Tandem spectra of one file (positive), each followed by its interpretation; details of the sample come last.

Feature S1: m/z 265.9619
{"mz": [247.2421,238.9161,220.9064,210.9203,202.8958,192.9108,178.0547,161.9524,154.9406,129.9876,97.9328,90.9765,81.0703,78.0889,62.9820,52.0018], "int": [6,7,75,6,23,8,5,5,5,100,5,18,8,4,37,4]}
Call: Likely inorganic or metal-containing ion. (p = 0.80). RT = 8.1 min

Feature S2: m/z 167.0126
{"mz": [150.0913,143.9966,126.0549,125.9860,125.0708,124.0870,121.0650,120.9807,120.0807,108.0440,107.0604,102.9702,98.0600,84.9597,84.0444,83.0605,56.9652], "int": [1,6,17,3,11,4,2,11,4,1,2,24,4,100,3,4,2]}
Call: Reads as calcium adduct ion (CaC5H7N2O2+). (p = 0.65). RT = 8.1 min

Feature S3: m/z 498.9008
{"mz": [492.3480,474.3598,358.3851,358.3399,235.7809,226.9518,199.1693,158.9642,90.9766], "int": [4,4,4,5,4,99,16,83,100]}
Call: Reads as salt cluster ion (C7H3O10F6Na6+). (p = 0.96). RT = 8.1 min

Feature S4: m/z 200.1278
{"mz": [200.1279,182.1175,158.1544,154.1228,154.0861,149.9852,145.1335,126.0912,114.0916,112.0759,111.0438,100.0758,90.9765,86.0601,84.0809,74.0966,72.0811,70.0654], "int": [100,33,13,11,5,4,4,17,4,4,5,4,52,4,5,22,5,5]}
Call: Losses from the precursor: H2O to 182.1175, CH2O2 to 154.1228, C2H6O to 154.0861. Peaks explained: 182.1175 C10H16NO2+, 74.0966 C4H12N+. The ion is C10H18NO3+. (p = 0.99). RT = 8.2 min

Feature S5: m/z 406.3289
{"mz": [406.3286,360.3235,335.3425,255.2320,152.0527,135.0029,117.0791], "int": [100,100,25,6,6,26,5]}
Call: Losses from the precursor: CH2O2 to 360.3235. Assigned ions: 360.3235 C22H43NNaO+, 255.2320 C16H31O2+. Tentative composition C23H45NNaO3+. (p = 0.67). RT = 8.2 min.
Ranked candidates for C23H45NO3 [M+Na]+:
- Serinolamide A, CCCCCCCCCCCCCC=CCCC(=O)N(C)C(CO)COC, p=29%
- other, p=71%

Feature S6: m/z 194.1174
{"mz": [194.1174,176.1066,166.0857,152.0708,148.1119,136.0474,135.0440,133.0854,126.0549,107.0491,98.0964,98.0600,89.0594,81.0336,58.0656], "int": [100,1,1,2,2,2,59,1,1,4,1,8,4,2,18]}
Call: Losses from the precursor: C3H9N to 135.0440. Fragments: 135.0440 C8H7O2+, 98.0600 C5H8NO+, 58.0656 C3H8N+. [M]+ of C11H16NO2; best candidate, uncertain: (4-carboxyphenyl)methyl-trimethylazanium, C[N+](C)(C)Cc1ccc(C(=O)O)cc1. (p = 0.56). RT = 8.2 min.
Ranked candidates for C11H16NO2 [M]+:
- (4-carboxyphenyl)methyl-trimethylazanium, C[N+](C)(C)Cc1ccc(C(=O)O)cc1, p=56%
- (3-carboxyphenyl)methyl-trimethylazanium, C[N+](C)(C)Cc1cccc(C(=O)O)c1, p=6%
- other, p=38%

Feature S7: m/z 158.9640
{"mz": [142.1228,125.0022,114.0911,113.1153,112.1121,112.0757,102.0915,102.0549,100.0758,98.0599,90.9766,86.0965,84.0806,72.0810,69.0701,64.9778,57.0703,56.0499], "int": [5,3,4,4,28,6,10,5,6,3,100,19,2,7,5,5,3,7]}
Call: Likely inorganic or metal-containing ion. This scan alone may not settle the call. (p = 0.78). RT = 8.2 min

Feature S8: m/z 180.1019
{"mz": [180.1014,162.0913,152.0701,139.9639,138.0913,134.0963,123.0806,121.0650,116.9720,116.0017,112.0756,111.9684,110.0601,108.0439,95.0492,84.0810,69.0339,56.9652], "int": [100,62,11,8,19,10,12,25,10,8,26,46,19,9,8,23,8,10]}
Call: Losses from the precursor: H2O to 162.0913, C2H4 to 152.0701, C2H2O to 138.0913, CH2O2 to 134.0963. Main product ions: 162.0913 C10H12NO+, 138.0913 C8H12NO+, 121.0650 C8H9O+, 112.0756 C6H10NO+, 110.0601 C6H8NO+, 84.0810 C5H10N+. C10H14NO2+; most likely C10H13NO2 as [M+H]+. No structure assigned. (p = 0.79). RT = 8.2 min

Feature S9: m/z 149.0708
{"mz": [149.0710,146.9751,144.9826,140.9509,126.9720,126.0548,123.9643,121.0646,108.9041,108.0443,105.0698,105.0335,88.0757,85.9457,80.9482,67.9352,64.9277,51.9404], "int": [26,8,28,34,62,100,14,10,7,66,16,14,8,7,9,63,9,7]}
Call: Tentative composition C8H9N2O+. The call may need more than this one scan. RT = 8.2 min

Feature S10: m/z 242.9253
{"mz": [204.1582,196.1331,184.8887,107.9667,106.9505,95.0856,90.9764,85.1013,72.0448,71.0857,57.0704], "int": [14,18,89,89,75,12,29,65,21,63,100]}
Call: Likely inorganic or metal-containing ion. (p = 0.80). RT = 8.2 min

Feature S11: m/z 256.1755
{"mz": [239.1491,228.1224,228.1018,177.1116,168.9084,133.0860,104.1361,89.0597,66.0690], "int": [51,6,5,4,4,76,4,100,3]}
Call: Losses from the precursor: NH3 to 239.1491. Peaks explained: 239.1491 C10H23O6+, 177.1116 C8H17O4+, 133.0860 C6H13O3+, 89.0597 C4H9O2+. Likely pentaethylene glycol, OCCOCCOCCOCCOCCO or a close isomer (C10H22O6, [M+NH4]+). Class: Organooxygen compounds. (p = 0.74). RT = 8.2 min.
Ranked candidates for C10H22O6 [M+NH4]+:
- pentaethylene glycol, OCCOCCOCCOCCOCCO, p=45%
- other, p=55%

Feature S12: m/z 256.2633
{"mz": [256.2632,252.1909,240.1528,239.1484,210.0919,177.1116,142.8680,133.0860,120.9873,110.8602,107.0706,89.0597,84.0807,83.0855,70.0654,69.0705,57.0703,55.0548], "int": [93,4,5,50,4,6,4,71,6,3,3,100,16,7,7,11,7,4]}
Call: Tentative composition C16H34NO+. This scan alone may not settle the call. Some main peaks are unassigned, so the spectrum may be mixed. RT = 8.3 min

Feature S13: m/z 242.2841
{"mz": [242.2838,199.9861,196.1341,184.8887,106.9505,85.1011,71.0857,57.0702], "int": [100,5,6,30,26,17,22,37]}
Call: The ion is C16H36N+. Class: Organonitrogen compounds. This scan alone may not settle the call. (p = 0.98). RT = 8.3 min

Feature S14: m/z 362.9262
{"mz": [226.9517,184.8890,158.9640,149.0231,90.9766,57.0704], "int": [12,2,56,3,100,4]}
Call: Reads as salt cluster ion (C5H5O10Na6+). (p = 0.94). RT = 8.3 min

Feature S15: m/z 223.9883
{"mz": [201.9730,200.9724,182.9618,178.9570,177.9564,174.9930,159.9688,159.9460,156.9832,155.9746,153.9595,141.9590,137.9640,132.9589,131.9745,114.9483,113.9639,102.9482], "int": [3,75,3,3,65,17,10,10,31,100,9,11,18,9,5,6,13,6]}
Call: Likely inorganic or metal-containing ion. (p = 0.80). RT = 8.3 min

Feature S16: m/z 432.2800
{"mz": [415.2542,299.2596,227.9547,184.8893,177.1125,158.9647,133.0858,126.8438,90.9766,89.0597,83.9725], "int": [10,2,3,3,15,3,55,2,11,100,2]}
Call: Losses from the precursor: NH3 to 415.2542. Fragment formulas: 177.1125 C8H17O4+, 133.0858 C6H13O3+, 89.0597 C4H9O2+. [M+NH4]+ of C18H38O10, probably Nonaethylene glycol, OCCOCCOCCOCCOCCOCCOCCOCCOCCO. Class: Organooxygen compounds. (p = 0.86). RT = 8.3 min.
Ranked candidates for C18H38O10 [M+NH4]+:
- Nonaethylene glycol, OCCOCCOCCOCCOCCOCCOCCOCCOCCO, p=86%
- other, p=14%

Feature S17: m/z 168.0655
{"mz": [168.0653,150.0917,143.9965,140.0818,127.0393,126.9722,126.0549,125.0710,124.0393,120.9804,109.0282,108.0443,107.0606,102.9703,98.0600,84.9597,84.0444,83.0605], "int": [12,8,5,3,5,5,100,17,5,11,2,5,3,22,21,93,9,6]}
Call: Losses from the precursor: C2H2O to 126.0549. Main product ions: 127.0393 C6H7O3+, 126.0549 C6H8NO2+, 124.0393 C6H6NO2+, 108.0443 C6H6NO+, 98.0600 C5H8NO+, 84.0444 C4H6NO+. The ion is C8H10NO3+. RT = 8.3 min

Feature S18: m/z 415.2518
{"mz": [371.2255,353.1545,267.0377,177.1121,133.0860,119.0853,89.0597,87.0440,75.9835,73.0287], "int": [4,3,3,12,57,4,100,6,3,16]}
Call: [M+H]+ of C18H38O10, probably Nonaethylene glycol, OCCOCCOCCOCCOCCOCCOCCOCCOCCO. Class: Organooxygen compounds. This scan alone may not settle the call. (p = 0.78). RT = 8.3 min.
Ranked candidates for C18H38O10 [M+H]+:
- Nonaethylene glycol, OCCOCCOCCOCCOCCOCCOCCOCCOCCO, p=78%
- other, p=22%

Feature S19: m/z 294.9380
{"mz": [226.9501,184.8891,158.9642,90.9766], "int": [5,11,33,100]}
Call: Likely inorganic or metal-containing ion. (p = 0.80). RT = 8.3 min

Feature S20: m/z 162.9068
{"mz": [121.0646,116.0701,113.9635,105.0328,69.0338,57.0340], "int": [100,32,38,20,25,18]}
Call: No confident formula. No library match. RT = 8.4 min

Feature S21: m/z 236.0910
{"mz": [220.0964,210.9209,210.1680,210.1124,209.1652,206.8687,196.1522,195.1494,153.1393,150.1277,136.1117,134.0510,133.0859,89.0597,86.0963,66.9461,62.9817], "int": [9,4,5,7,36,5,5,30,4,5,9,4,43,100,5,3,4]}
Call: By mass alone: 133.0859 C6H13O3+, 89.0597 C4H9O2+. No confident formula. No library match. RT = 8.4 min

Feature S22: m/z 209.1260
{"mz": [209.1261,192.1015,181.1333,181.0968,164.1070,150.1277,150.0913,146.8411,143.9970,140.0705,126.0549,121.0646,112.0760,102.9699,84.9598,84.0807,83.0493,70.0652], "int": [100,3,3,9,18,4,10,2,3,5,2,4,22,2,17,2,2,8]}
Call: The ion is C9H18N2NaO2+. This ion alone may not settle the call. RT = 8.4 min

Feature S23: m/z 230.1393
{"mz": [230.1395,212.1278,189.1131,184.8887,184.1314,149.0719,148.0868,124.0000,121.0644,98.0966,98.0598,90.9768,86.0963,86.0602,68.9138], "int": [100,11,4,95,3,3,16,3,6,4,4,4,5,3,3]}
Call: Losses from the precursor: H2O to 212.1278. Tentative composition C11H20NO4+. The call may need more than this one scan. RT = 8.4 min

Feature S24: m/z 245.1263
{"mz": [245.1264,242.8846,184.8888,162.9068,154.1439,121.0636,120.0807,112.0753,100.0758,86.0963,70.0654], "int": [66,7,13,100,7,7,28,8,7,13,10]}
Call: By mass alone: 120.0807 C8H10N+, 100.0758 C5H10NO+, 86.0963 C5H12N+, 70.0654 C4H8N+. No confident formula. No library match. RT = 8.4 min

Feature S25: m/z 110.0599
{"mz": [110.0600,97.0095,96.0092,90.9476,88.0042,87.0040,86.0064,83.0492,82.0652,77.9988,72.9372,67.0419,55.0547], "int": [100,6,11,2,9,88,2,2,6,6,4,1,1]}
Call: Tentative composition C6H8NO+. The call may need more than this one scan. RT = 8.4 min

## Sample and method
MS platform: Q Exactive
Study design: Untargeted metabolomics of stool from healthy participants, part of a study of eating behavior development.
Run type: blank
Method: C18 RP-UHPLC, Q Exactive, positive mode
Data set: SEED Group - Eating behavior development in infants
